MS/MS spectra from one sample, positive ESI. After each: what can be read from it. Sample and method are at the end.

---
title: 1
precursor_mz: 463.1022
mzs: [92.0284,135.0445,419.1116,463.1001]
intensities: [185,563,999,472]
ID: [M+H]+ of C25H18O9, probably Sapurimycin, CC=CC1OC1(C)c1cc(=O)c2c(CC(=O)O)cc3c(c2o1)C(=O)c1c(O)ccc(O)c1C3=O. Estimated probability 0.83.
Structure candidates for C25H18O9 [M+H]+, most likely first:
- Sapurimycin, CC=CC1OC1(C)c1cc(=O)c2c(CC(=O)O)cc3c(c2o1)C(=O)c1c(O)ccc(O)c1C3=O (0.83)
- other (0.17)
Annotated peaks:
- 463.1001 precursor
- 419.1116 C24H19O7+ (loss of CO2)
- 135.0445 C8H7O2+

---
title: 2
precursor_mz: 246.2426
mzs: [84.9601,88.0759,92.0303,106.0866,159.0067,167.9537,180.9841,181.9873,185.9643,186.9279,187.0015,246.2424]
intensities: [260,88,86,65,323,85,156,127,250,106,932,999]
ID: Ion formula probably C14H32NO2+. Much of the strong signal is not assigned to this ion.

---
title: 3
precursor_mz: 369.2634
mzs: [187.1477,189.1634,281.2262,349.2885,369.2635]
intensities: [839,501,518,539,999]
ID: Ion formula probably C21H37O5+. Estimated probability 0.83.
Annotated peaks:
- 369.2635 precursor
- 189.1634 C14H21+
- 187.1477 C14H19+

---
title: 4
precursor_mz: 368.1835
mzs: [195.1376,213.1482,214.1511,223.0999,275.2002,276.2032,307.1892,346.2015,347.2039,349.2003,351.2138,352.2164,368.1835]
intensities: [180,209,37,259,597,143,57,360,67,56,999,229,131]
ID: Ion formula probably C20H27NNaO4+. This ion alone may not settle the call. Much of the strong signal is not assigned to this ion.

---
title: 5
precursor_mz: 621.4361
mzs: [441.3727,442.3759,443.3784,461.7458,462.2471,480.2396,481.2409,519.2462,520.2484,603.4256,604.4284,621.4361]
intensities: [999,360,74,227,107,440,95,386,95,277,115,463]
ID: Ion formula probably C36H61O8+.

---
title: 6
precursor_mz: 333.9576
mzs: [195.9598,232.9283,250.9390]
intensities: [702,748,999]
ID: Reads as inorganic or metal-containing ion. Estimated probability 0.80.

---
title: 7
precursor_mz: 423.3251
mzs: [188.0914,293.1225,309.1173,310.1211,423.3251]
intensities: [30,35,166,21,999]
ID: The ion is C29H43O2+. May be an in-source fragment.

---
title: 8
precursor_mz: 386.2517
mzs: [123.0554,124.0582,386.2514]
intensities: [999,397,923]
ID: Ion formula probably C23H33N2O3+. The selected precursor is its M+1 isotope peak. Estimated probability 0.79.

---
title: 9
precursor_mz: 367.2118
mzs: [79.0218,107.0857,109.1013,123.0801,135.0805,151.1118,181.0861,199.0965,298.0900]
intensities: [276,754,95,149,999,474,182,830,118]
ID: Ion formula probably C20H31O6+. This ion alone may not settle the call. Estimated probability 0.79.
Annotated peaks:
- 199.0965 C10H15O4+
- 181.0861 C10H13O3+
- 151.1118 C10H15O+
- 135.0805 C9H11O+
- 123.0801 C8H11O+
- 109.1013 C8H13+
- 107.0857 C8H11+

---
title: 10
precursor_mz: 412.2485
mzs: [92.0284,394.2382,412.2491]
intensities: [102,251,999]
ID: Ion formula probably C25H34NO4+. Estimated probability 0.54.
Annotated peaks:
- 412.2491 precursor
- 394.2382 C25H32NO3+ (loss of H2O)

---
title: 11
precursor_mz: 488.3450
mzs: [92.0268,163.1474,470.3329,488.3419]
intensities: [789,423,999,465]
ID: The ion is C30H47O5+. The selected precursor is its M+1 isotope peak.

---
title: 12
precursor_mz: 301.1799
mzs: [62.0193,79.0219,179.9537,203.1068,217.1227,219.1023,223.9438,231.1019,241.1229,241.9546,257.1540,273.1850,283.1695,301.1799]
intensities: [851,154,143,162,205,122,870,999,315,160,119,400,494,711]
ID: The ion is C19H25O3+. A better scan would help confirm this. Estimated probability 0.98.
Structure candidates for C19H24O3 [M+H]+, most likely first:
- Sageone, CC(C)c1cc2c(c(O)c1O)C1=C(CC2)C(C)(C)CCC1=O (0.13)
- CC(C)C1=C(O)C2=C(C(=O)C1=O)C1(C)CCCC(C)(C)C1=C2 (0.04)
- CC1CCCC2(C)C1=C(O)C(=O)c1cc(C(C)C)c(O)cc12 (0.03)
- other (0.80)
Annotated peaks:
- 301.1799 precursor
- 283.1695 C19H23O2+ (loss of H2O)
- 273.1850 C18H25O2+ (loss of CO)
- 257.1540 C17H21O2+ (loss of C2H4O)
- 241.1229 C16H17O2+ (loss of C3H8O)
- 231.1019 C14H15O3+ (loss of C5H10)
- 219.1023 C13H15O3+ (loss of C6H10)
- 217.1227 C14H17O2+ (loss of C5H8O)
- 203.1068 C13H15O2+ (loss of C6H10O)

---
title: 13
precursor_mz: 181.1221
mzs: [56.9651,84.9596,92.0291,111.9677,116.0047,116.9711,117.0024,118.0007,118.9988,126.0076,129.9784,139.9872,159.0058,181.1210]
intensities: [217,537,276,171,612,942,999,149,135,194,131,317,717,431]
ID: The ion is C11H17O2+. Much of the strong signal is not assigned to this ion.

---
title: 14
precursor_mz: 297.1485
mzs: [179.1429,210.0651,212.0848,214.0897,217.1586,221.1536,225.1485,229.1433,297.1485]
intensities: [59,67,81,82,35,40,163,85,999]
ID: The ion is C19H21O3+. This ion alone may not settle the call.

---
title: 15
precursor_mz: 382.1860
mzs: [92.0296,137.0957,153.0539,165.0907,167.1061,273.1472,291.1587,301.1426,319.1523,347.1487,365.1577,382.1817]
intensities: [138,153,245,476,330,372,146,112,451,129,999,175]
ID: Likely formula C19H24O7 ([M+NH4]+, ion C19H28NO7+).

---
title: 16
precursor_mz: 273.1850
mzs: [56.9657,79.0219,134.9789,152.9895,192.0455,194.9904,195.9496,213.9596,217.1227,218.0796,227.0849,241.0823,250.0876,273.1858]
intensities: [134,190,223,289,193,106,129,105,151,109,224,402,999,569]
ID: Precursor loses C4H8 to 217.1227.

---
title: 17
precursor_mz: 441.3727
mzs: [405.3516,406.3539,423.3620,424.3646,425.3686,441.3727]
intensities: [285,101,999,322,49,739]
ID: Likely formula C30H48O2 ([M+H]+, ion C30H49O2+). Estimated probability 0.72.
Structure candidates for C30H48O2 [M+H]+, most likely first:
- Ganodermadiol, CC(=CCCC(C)C1CCC2(C)C3=CCC4C(C)(CCC(O)C4(C)C)C3=CCC12C)CO (0.23)
- CC(C)=CCCC(C)C1CC(O)C2(C)C3=CCC4C(C)(CCC(O)C4(C)C)C3=CCC12C (0.05)
- other (0.72)
Annotated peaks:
- 441.3727 precursor
- 423.3620 C30H47O+ (loss of H2O)
- 405.3516 C30H45+ (loss of 2 H2O)

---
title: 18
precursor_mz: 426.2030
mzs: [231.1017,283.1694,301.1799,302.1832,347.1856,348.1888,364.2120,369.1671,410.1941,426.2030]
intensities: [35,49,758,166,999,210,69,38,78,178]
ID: Formula candidates: C23H28N3O5+ (score 0.12, explains 67%).

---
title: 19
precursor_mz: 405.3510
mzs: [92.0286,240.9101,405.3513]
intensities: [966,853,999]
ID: The ion is C30H45+. A better scan would help confirm this. Much of the strong signal is not assigned to this ion.

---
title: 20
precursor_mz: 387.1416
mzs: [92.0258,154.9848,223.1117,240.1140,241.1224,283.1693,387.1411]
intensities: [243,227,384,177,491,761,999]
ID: Likely formula C19H24O7 ([M+Na]+, ion C19H24NaO7+). This ion alone may not settle the call. Estimated probability 0.92.
Annotated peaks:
- 387.1411 precursor
- 241.1224 C16H17O2+
- 240.1140 C16H16O2+•
- 223.1117 C16H15O+
- 92.0258 C6H4O+•

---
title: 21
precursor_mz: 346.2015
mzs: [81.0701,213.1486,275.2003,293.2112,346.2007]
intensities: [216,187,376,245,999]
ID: Ion formula probably C20H28NO4+. Estimated probability 0.62.
Annotated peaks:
- 346.2007 precursor
- 275.2003 C18H27O2+ (loss of C2HNO2)
- 213.1486 C12H21O3+
- 81.0701 C6H9+

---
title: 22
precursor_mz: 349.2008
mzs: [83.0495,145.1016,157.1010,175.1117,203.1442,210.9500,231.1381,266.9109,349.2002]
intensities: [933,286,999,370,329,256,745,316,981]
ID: Likely formula C20H28O5 ([M+H]+, ion C20H29O5+). Likely class: Prenol lipids. Estimated probability 0.70.
Annotated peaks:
- 349.2002 precursor
- 231.1381 C15H19O2+
- 175.1117 C12H15O+
- 157.1010 C12H13+
- 145.1016 C11H13+
- 83.0495 C5H7O+

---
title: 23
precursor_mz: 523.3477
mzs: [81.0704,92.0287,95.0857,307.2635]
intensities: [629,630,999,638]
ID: [M+H]+ of C26H50O10; a weak lead is polysorbate 20, CCCCCCCCCCCC(=O)OCCOCC(OCCO)C1OCC(OCCO)C1OCCO or something close to it. Estimated probability 0.56.
Structure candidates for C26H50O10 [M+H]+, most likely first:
- polysorbate 20, CCCCCCCCCCCC(=O)OCCOCC(OCCO)C1OCC(OCCO)C1OCCO (0.56)
- other (0.44)
Annotated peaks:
- 95.0857 C7H11+
- 81.0704 C6H9+

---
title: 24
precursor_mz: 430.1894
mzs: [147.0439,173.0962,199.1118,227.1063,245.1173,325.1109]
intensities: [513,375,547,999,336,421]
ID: Ion formula probably C20H32NO7S+. Estimated probability 0.71.
Annotated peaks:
- 325.1109 C16H21O5S+
- 245.1173 C15H17O3+
- 227.1063 C15H15O2+
- 199.1118 C14H15O+
- 173.0962 C12H13O+
- 147.0439 C9H7O2+

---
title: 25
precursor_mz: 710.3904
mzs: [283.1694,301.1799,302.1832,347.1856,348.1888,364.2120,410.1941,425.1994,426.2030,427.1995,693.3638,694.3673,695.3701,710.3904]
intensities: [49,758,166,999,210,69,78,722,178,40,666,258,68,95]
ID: Ion formula probably C41H52N5O6+. Estimated probability 0.59.
Annotated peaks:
- 710.3904 precursor
- 693.3638 C41H49N4O6+ (loss of NH3)
- 425.1994 C28H27NO3+•
- 301.1799 C19H25O3+
- 283.1694 C19H23O2+

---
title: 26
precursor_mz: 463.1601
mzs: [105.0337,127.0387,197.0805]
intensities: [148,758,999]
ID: Ion formula probably C23H27O10+. Estimated probability 0.65.
Annotated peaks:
- 197.0805 C10H13O4+
- 127.0387 C6H7O3+
- 105.0337 C7H5O+

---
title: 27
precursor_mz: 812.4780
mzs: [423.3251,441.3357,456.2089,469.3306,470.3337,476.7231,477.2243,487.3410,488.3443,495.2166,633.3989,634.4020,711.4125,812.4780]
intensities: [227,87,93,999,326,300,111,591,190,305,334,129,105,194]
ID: [M+NH4]+ of C42H66O14; probably CC1CCC2(C(=O)OC3OC(CO)C(O)C(O)C3O)CCC3(C(=O)O)C(=CCC4C5(C)CCC(OC6OC(C)C(O)C(O)C6O)C(C)(C)C5CCC43C)C2C1C or a near isomer. Likely class: Prenol lipids. Estimated probability 0.75.
Structure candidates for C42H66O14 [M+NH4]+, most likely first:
- CC1CCC2(C(=O)OC3OC(CO)C(O)C(O)C3O)CCC3(C(=O)O)C(=CCC4C5(C)CCC(OC6OC(C)C(O)C(O)C6O)C(C)(C)C5CCC43C)C2C1C (0.10)
- CC1CCC2(C(=O)O)CCC3(C(=O)OC4OC(CO)C(O)C(O)C4O)C(=CCC4C5(C)CCC(OC6OC(C)C(O)C(O)C6O)C(C)(C)C5CCC43C)C2C1C (0.05)
- CC1CCC2(C(=O)O)CCC3(C(=O)O)C(=CCC4C5(C)CCC(OC6OC(C)C(O)C(OC7OC(CO)C(O)C(O)C7O)C6O)C(C)(C)C5CCC43C)C2C1C (0.04)
- other (0.81)
Annotated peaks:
- 812.4780 precursor
- 711.4125 C41H59O10+
- 633.3989 C36H57O9+
- 487.3410 C30H47O5+
- 469.3306 C30H45O4+
- 456.2089 C18H34NO12+
- 441.3357 C29H45O3+
- 423.3251 C29H43O2+

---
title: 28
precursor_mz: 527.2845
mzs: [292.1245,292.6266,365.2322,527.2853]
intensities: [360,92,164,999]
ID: Ion formula probably C27H43O10+. A better scan would help confirm this.

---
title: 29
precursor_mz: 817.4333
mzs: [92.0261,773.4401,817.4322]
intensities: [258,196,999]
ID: The ion is C42H66NaO14+. Estimated probability 0.97.
Annotated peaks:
- 817.4322 precursor
- 92.0261 C6H4O+•
